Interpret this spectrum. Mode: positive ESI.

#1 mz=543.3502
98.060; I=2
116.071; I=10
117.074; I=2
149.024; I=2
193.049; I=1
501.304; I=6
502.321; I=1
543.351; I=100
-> Composition C27H52NaO9+; not identified further. This ion alone may not settle the call. Eluted at 1098 s.

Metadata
Source given for the study: environmental samples
Mass spectrometer: Q Exactive
Preparation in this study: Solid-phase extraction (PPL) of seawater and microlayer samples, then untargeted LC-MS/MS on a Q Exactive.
Extract: solid-phase extraction (PPL)
Material: total organic matter
Setting: seaspray mesocosm
Project: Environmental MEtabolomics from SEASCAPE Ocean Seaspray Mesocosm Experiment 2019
